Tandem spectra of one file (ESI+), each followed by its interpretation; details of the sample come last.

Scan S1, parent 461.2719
STRONG (>30%) | 461.2707 [C21H42NaO9+ (precursor)]
MEDIUM (5-30%) | 389.2499 [C18H38NaO7+ loss of C3H4O2] 390.2533
WEAK (<5%) | 90.0545 444.2712
Assignment: Ion C21H42NaO9+, likely [M+Na]+ of C21H42O9; structure open. This scan alone may not settle the call. (p = 0.92). Retention 391 s.
Structure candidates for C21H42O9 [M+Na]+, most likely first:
  CCCCCCOCCOCCOCCOCCOCCOCCOCCC(=O)O (0.42)
  CC(O)COC(C)COC(C)COC(C)COC(C)COC(C)COCCC(=O)O (0.06)
  none of these (0.52)

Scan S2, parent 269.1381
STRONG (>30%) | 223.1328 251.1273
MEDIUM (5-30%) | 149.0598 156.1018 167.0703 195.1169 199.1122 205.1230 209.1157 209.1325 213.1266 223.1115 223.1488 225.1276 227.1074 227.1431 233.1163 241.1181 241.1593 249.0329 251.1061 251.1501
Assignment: Losses from the precursor: H2O to 251.1273, 2 H2O to 233.1163, CH2O2 to 223.1328, C2H4O2 to 209.1157. No formula scored well. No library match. Retention 284 s.

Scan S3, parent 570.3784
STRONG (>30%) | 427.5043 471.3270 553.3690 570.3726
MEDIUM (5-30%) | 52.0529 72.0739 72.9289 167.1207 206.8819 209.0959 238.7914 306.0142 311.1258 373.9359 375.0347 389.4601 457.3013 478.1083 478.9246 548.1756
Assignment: Composition C34H52NO6+; not identified further. This scan alone may not settle the call. Much of the strong signal is not assigned to this ion. Retention 383 s.

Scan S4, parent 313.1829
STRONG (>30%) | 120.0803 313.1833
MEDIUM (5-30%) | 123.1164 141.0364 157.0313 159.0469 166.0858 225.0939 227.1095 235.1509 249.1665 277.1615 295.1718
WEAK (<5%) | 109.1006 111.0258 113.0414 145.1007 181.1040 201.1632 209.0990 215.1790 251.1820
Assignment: Losses from the precursor: H2O to 295.1718. By mass alone: 123.1164 C9H15+. No formula scored well. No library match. Retention 231 s.

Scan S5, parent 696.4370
STRONG (>30%) | 89.0591 [C4H9O2+] 133.0853 [C6H13O3+]
MEDIUM (5-30%) | 86.0958 87.0435 [C4H7O2+] 107.0697 [C4H11O3+] 129.1016 175.0944 177.1109 [C8H17O4+] 184.0723 [C9H12O4+•] 214.1532
WEAK (<5%) | 98.8643 101.9579 104.1064 131.0692 [C6H11O3+] 143.9875 269.2576 307.1006 341.4098 383.9379 400.3203 454.3421 460.1915
Assignment: [M+NH4]+ of C30H62O16, probably HO-PEG15-OH, OCCOCCOCCOCCOCCOCCOCCOCCOCCOCCOCCOCCOCCOCCOCCO. (p = 0.86). Retention 267 s.
Structure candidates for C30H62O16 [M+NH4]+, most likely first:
  HO-PEG15-OH, OCCOCCOCCOCCOCCOCCOCCOCCOCCOCCOCCOCCOCCOCCOCCO (0.86)
  none of these (0.14)

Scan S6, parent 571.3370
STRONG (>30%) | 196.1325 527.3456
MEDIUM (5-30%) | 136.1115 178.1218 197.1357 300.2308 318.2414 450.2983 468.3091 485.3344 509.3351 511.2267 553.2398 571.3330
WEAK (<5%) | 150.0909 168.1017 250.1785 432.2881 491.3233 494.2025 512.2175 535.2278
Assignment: Losses from the precursor: CO2 to 527.3456. Ranked ion formulas (unconfirmed): C32H47N2O7+ (score 0.51, explains 75%). If C32H47N2O7+: main product ions: 527.3456 C31H47N2O5+, 509.3351 C31H45N2O4+, 485.3344 C29H45N2O4+, 468.3091 C29H42NO4+, 450.2983 C29H40NO3+, 318.2414 C20H32NO2+, 300.2308 C20H30NO+, 196.1325 C11H18NO2+, 178.1218 C11H16NO+, 150.0909 C9H12NO+, 136.1115 C9H14N+. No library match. Retention 349 s.

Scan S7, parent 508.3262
STRONG (>30%) | 490.3141 [C28H44NO6+ loss of H2O] 491.3172 508.3256 [C28H46NO7+ (precursor)]
MEDIUM (5-30%) | 110.0957 [C7H12N+] 434.3248 [C26H44NO4+ loss of C2H2O3] 472.3029 [C28H42NO5+ loss of 2 H2O] 473.3055
WEAK (<5%) | 111.0998 416.3127 435.3279 492.3171
Assignment: Ion C28H46NO7+, likely [M+H]+ of C28H45NO7; structure open. (p = 0.82). Retention 325 s.

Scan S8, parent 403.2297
STRONG (>30%) | 403.2283 [C18H36NaO8+ (precursor)]
MEDIUM (5-30%) | 331.2078 [C15H32NaO6+ loss of C3H4O2]
WEAK (<5%) | 332.2112
Assignment: Ion C18H36NaO8+, likely [M+Na]+ of C18H36O8; structure open. (p = 0.85). Retention 349 s.
Structure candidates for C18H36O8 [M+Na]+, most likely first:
  CC(O)COC(C)COC(C)COC(C)COC(C)COCCC(=O)O (0.30)
  CCC(C)COCCOCCOCCOCCOCCOCCC(=O)O (0.12)
  CC(O)COC(C)COC(C)COC(C)COC(C)COC(C)C(=O)O (in silico) (0.03)
  none of these (0.55)

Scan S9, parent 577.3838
STRONG (>30%) | 577.3827 [C32H53N2O7+ (precursor)]
MEDIUM (5-30%) | 559.3719 [C32H51N2O6+ loss of H2O]
WEAK (<5%) | 104.1065 170.1530 [C10H20NO+] 184.0730 437.2994 [C24H41N2O5+] 438.3002 461.3395 541.3583 560.3748
Assignment: Ion formula probably C32H53N2O7+. (p = 0.66). Retention 408 s.

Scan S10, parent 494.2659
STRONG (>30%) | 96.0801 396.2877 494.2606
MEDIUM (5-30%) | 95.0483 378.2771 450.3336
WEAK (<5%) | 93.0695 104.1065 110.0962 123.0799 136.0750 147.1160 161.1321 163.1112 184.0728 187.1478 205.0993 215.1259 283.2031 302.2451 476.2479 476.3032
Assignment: Losses from the precursor: H3PO4 to 396.2877. By mass alone: 96.0801 C6H10N+, 95.0483 C6H7O+. No formula scored well. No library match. Retention 411 s.

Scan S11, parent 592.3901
STRONG (>30%) | 89.0592 [C4H9O2+] 133.0853 [C6H13O3+]
MEDIUM (5-30%) | 70.0645 72.0803 86.0957 87.0434 [C4H7O2+] 120.0798 129.1014 177.1115 [C8H17O4+] 184.0721
WEAK (<5%) | 58.9347 103.0385 131.0693 [C6H11O3+] 145.1085 267.0120 268.7151 338.0800 347.8017 365.1420 368.2942 495.5839 542.8037
Assignment: Ion C26H58NO13+, likely [M+NH4]+ of C26H54O13; structure open. (p = 0.78). Retention 242 s.
Structure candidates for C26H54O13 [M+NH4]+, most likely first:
  CCOCCOCCOCCOCCOCCOCCOCCOCCOCCOCCOCCOCCO (0.16)
  OCCOCCOCCOCCOCCOCCCCOCCOCCOCCOCCOCCOCCO (0.09)
  none of these (0.75)

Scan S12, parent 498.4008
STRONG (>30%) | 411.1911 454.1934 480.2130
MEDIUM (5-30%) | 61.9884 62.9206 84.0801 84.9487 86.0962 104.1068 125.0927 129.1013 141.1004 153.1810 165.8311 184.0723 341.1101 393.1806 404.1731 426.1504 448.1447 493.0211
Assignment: By mass alone: 129.1013 C6H13N2O+, 104.1068 C5H14NO+, 86.0962 C5H12N+, 84.0801 C5H10N+. Possible markers: 104.1068 (choline). No formula scored well. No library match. Retention 238 s.

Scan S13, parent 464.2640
STRONG (>30%) | 234.1483 [C14H20NO2+] 358.1851 [C17H28NO7+] 464.2629 [C25H38NO7+ (precursor)]
MEDIUM (5-30%) | 235.1516 359.1884
WEAK (<5%) | 91.0537 100.0753 101.0594 117.0694 119.0852 134.0959 135.0798 180.1014 216.1374
Assignment: Ion formula probably C25H38NO7+. (p = 0.54). Retention 279 s.

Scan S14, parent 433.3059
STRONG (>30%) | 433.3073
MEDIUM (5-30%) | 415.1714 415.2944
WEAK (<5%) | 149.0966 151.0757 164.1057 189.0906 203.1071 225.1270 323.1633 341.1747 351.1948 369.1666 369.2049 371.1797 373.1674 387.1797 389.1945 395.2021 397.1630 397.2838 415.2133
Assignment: Losses from the precursor: H2O to 415.2944, 2 H2O to 397.2838. No formula scored well. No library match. Retention 315 s.

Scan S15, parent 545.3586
STRONG (>30%) | 545.3572 [C31H49N2O6+ (precursor)]
MEDIUM (5-30%) | 527.3468 [C31H47N2O5+ loss of H2O] 528.3505
WEAK (<5%) | 215.1276 257.1744 509.3371
Assignment: Ion formula probably C31H49N2O6+. (p = 0.60). Retention 394 s.

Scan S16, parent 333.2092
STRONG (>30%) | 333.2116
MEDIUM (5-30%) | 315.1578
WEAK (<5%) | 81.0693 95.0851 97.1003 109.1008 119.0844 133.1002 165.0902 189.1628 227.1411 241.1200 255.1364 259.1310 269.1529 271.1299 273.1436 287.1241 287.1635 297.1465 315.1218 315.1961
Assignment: By mass alone: 133.1002 C10H13+, 109.1008 C8H13+, 97.1003 C7H13+, 95.0851 C7H11+, 81.0693 C6H9+. No formula scored well. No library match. Retention 303 s.

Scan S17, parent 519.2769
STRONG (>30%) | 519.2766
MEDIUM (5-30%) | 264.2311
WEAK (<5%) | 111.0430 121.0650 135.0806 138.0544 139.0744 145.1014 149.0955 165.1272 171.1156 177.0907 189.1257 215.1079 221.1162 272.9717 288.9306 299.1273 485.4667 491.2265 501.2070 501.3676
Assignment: Ion formula probably C23H44NaO11+. This ion alone may not settle the call. Retention 351 s.

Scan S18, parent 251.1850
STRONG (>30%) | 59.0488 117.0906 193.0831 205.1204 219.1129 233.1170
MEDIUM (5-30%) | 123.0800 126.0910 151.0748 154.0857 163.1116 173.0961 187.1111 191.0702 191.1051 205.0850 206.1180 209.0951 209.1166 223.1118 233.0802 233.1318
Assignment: Composition C12H27O5+; not identified further. This scan alone may not settle the call. Retention 252 s.

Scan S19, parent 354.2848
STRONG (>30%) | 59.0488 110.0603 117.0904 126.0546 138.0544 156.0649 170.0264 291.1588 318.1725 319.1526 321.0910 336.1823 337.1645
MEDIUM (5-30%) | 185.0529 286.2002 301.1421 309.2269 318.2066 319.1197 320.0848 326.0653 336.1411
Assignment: Composition C17H40NO6+; not identified further. This scan alone may not settle the call. Retention 301 s.

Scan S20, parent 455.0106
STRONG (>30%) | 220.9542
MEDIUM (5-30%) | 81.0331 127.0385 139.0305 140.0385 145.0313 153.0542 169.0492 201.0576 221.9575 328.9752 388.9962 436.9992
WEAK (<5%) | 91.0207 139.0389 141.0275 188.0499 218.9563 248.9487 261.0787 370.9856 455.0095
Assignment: By mass alone: 169.0492 C8H9O4+, 153.0542 C8H9O3+, 127.0385 C6H7O3+, 81.0331 C5H5O+. No formula scored well. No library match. Retention 274 s.

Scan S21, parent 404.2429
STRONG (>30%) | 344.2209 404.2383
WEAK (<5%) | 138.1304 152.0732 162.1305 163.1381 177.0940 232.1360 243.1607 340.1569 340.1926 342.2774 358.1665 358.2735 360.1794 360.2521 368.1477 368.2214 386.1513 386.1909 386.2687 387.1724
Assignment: Losses from the precursor: C2H4O2 to 344.2209. Ranked ion formulas (unconfirmed): C23H34NO5+ (score 0.77, explains 38%). The first would be C23H33NO5 as [M+H]+. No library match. Retention 310 s.

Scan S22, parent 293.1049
STRONG (>30%) | 197.0719 [C11H14ClO+ loss of C4H4N2O]
MEDIUM (5-30%) | 69.0693 [C5H9+] 95.0848 [C7H11+] 115.0747 [C6H11O2+] 129.0090 [C6H6ClO+] 135.0793 [C9H11O+] 141.0094 [C7H6ClO+] 189.1245 205.1198 233.1140 247.1298 247.1667 275.1422 275.1695
WEAK (<5%) | 145.1001 166.1093 191.1061 [C12H15O2+] 225.0670 [C12H14ClO2+ loss of C3H4N2] 233.1530 257.1160 257.1530 275.2009
Assignment: Tentatively Climbazole, CC(C)(C)C(=O)C(Oc1ccc(Cl)cc1)n1ccnc1 (C15H17ClN2O2, [M+H]+). Class: Phenol ethers. (p = 0.58). Retention 376 s.
Structure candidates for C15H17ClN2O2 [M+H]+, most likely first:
  Climbazole, CC(C)(C)C(=O)C(Oc1ccc(Cl)cc1)n1ccnc1 (0.58)
  none of these (0.42)

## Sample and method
Source given for the study: environmental samples
Instrument: LTQ Orbitrap Elite
Preparation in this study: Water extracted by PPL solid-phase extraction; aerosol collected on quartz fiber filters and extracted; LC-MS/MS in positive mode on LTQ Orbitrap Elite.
Run details: material: seawater or river water; method: LC-MS/MS positive mode, LTQ Orbitrap Elite; latitude and longitude as deposited: 32.87 N, 117.26 W; extract: PPL solid-phase extraction; setting: surf zone
Project: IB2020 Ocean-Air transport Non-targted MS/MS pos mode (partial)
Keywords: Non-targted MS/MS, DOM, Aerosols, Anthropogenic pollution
